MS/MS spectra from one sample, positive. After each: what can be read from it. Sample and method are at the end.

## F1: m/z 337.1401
mz[337.140]=100 [C16H21N2O6+ precursor]
mz[319.128]=12 [C16H19N2O5+ loss of H2O]
mz[305.113]=8 [C15H17N2O5+ loss of CH4O]
mz[291.133]=5 [C15H19N2O4+ loss of CH2O2]
mz[277.117]=4 [C14H17N2O4+ loss of C2H4O2]
mz[319.165]=4
mz[305.149]=3
mz[263.103]=2
mz[320.112]=2 [C16H18NO6+ loss of NH3]
mz[287.103]=2
mz[319.093]=2
mz[259.108]=2
mz[301.118]=1
mz[309.145]=1
mz[275.139]=1 [C15H19N2O3+ loss of CH2O3]
mz[293.148]=1 [C15H21N2O4+ loss of CO2]
mz[291.098]=1
mz[276.125]=1
mz[309.112]=1
mz[248.128]=1 [C14H18NO3+ loss of C2H3NO3]
mz[273.122]=1 [C15H17N2O3+ loss of CH2O2 + H2O]
mz[235.107]=1 [C12H15N2O3+]
mz[305.080]=1
mz[293.112]=1 [C14H17N2O5+ loss of C2H4O]
mz[292.117]=1 [C15H18NO5+ loss of CH3NO]
mz[263.138]=1 [C14H19N2O3+ loss of C2H2O3]
mz[295.127]=1 [C14H19N2O5+ loss of C2H2O]
mz[304.119]=1
What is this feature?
Best ion formula, uncertain: C16H21N2O6+. Confidence 0.81. RT = 2.6 min

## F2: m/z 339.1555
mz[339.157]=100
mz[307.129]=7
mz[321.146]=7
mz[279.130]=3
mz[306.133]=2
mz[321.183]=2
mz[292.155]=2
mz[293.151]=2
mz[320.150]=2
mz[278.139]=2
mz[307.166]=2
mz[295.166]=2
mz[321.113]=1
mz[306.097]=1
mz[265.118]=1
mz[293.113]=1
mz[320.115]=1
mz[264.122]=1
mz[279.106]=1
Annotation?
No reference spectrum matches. No confident formula. Mass differences fit CH4O to 307.129, CO2 to 295.166, CH2O2 to 293.151, C2H6O to 293.113. RT = 3.0 min

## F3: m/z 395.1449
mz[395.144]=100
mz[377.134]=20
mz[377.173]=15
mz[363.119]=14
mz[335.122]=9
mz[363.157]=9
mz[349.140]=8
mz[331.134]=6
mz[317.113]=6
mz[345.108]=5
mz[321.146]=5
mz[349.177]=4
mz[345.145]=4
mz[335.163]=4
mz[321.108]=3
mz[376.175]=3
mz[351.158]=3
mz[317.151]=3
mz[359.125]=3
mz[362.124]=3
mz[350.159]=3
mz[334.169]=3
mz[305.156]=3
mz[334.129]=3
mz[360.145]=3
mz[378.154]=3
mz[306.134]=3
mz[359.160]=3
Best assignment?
Best ion formula, uncertain: C21H24NaO6+. This scan alone may not settle the call. RT = 2.7 min

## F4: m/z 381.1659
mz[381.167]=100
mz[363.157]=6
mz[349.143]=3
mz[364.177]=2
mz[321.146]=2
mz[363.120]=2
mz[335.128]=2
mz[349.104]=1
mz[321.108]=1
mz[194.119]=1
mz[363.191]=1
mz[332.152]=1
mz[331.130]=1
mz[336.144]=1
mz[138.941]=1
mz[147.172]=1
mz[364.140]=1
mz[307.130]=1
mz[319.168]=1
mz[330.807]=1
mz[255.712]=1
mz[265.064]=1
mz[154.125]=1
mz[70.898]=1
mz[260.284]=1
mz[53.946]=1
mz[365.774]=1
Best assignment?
Best ion formula, uncertain: C19H21N6O3+. This scan alone may not settle the call. RT = 3.0 min

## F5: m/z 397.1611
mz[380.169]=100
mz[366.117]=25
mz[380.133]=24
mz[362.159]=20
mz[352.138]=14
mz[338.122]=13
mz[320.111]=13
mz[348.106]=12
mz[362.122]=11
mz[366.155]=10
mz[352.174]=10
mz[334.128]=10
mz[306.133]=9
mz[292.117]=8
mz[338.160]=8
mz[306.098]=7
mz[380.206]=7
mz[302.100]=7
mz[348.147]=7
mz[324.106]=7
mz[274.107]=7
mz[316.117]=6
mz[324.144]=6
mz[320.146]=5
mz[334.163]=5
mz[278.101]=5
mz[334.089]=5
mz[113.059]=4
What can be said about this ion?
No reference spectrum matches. No confident formula. Mass differences fit NH3 to 380.133, CH5N to 366.117, H2O + NH3 to 362.122, CH3NO to 352.138. RT = 2.9 min

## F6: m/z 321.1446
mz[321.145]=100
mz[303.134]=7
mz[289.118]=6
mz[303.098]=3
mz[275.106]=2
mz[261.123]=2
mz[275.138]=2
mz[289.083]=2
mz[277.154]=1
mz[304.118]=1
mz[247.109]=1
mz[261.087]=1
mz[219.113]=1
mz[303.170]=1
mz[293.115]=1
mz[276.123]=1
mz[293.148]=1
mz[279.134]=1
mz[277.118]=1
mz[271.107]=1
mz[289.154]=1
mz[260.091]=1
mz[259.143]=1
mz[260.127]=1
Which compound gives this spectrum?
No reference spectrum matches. No confident formula. Mass differences fit H2O to 303.134, CH4O to 289.118, CH2O2 to 275.138, C2H4O2 to 261.123. RT = 2.6 min

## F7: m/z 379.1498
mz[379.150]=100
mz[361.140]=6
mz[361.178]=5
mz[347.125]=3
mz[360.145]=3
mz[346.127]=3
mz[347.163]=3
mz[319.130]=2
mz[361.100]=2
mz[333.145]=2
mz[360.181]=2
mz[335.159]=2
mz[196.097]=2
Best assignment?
Ion C21H24NaO5+, likely [M+Na]+ of C21H24O5; structure open. RT = 2.8 min

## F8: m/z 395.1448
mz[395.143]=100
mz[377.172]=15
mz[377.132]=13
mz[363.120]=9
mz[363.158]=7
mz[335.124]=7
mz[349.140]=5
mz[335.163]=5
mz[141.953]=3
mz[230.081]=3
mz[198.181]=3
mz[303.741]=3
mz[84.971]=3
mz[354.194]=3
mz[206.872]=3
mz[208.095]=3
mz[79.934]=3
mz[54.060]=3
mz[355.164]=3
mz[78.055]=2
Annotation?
Best ion formula, uncertain: C21H24NaO6+. This scan alone may not settle the call. RT = 2.9 min

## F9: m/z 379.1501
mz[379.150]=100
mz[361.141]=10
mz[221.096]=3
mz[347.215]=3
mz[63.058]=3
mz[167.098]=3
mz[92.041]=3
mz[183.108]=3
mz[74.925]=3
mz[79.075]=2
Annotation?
Best ion formula, uncertain: C21H24NaO5+. This scan alone may not settle the call. RT = 3.0 min

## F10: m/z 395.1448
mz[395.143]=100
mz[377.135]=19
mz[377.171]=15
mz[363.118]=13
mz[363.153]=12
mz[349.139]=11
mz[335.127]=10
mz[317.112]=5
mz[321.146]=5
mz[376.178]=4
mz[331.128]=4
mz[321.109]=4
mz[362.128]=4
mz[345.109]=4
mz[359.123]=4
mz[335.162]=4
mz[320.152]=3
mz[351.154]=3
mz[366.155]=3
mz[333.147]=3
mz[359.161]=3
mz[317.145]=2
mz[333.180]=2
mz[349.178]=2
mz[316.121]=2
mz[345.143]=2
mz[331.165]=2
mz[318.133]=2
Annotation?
Best ion formula, uncertain: C21H24NaO6+. This scan alone may not settle the call. RT = 2.7 min

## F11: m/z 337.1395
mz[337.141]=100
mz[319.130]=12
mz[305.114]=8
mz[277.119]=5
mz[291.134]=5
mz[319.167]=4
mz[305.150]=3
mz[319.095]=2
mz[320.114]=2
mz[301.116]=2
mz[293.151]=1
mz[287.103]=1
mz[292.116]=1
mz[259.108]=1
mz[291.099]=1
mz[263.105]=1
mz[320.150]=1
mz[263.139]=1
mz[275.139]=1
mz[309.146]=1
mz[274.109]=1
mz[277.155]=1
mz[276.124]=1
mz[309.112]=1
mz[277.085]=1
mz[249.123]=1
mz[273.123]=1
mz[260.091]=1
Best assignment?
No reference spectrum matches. Candidate ion formulas, none certain: C14H26O7P+, score 0.46; C19H22NaO4+, score 0.12. Mass differences fit CH2O2 to 291.134, C2H4O2 to 277.119. RT = 2.6 min

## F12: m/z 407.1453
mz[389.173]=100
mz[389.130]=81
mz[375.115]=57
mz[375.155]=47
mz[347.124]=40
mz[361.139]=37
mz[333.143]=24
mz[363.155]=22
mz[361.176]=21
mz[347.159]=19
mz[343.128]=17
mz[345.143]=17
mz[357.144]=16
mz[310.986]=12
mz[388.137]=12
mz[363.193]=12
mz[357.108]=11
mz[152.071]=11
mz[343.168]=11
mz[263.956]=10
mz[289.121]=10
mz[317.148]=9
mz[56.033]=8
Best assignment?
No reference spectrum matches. No confident formula. Mass differences fit CO2 to 363.155, CH2O2 to 361.139, C2H4O2 to 347.124, C2H2O3 to 333.143. RT = 2.8 min

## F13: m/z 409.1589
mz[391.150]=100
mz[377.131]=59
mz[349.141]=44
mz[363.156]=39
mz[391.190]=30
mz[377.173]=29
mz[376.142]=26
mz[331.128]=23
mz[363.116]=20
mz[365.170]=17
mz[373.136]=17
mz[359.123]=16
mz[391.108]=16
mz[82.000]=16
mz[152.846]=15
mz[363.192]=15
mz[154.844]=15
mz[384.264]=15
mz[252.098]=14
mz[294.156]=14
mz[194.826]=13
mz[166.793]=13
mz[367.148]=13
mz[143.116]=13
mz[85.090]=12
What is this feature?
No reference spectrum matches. No confident formula. Mass differences fit CH4O to 377.131, 2 H2O to 373.136, C2H2O to 367.148, C2H6O to 363.116. RT = 2.9 min

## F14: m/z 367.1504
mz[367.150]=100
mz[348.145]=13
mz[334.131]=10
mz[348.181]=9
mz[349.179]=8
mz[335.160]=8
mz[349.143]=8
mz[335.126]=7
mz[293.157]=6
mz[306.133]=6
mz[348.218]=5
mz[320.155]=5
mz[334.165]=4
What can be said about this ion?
Best ion formula, uncertain: C20H24NaO5+. This scan alone may not settle the call. RT = 3.0 min

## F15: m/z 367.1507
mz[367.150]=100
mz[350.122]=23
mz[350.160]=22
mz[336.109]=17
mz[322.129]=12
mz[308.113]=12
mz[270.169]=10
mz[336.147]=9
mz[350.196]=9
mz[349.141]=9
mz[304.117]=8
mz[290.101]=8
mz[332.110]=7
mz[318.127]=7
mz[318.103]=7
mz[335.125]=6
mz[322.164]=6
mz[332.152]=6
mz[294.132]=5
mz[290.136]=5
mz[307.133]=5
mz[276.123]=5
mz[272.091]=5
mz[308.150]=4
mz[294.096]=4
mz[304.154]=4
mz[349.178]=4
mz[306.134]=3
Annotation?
Best ion formula, uncertain: C20H24NaO5+. This scan alone may not settle the call. RT = 2.8 min

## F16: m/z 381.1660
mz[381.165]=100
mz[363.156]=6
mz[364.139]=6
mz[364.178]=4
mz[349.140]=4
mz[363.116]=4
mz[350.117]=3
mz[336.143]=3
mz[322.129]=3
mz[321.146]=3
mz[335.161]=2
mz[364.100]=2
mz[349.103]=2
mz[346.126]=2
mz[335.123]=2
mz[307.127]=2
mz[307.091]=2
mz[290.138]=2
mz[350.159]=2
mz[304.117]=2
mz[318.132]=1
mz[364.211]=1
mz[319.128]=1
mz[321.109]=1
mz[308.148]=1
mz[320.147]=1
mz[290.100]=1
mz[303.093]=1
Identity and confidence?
Best ion formula, uncertain: C19H21N6O3+. This scan alone may not settle the call. RT = 2.8 min

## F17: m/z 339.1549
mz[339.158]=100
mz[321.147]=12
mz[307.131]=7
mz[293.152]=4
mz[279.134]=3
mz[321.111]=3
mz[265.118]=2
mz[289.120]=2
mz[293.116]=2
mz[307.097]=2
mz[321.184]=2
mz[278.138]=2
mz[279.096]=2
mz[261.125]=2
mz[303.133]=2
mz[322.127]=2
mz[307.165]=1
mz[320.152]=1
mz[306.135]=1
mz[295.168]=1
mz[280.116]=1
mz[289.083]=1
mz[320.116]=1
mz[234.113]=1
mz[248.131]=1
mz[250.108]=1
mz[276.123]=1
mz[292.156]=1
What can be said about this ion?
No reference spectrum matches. No confident formula. Mass differences fit NH3 to 322.127, 2 H2O to 303.133, C2H4O2 to 279.134. RT = 2.8 min

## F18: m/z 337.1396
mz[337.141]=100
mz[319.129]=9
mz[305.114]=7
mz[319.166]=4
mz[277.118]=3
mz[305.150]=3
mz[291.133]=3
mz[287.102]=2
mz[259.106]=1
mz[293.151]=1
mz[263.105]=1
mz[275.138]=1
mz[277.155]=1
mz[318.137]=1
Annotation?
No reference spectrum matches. No confident formula. Mass differences fit H2O to 319.129, CH2O2 to 291.133, C2H4O2 to 277.118. RT = 2.9 min

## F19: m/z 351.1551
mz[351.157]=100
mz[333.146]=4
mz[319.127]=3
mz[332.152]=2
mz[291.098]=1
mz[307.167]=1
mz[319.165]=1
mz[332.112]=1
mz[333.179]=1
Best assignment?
Best ion formula, uncertain: C20H24NaO4+. This scan alone may not settle the call. RT = 2.9 min

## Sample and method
Source given for the study: environmental samples
MS platform: Q Exactive
Material: deep seawater dissolved organic matter
Setting: Station M, Pacific, deep water (>500 m)
Study: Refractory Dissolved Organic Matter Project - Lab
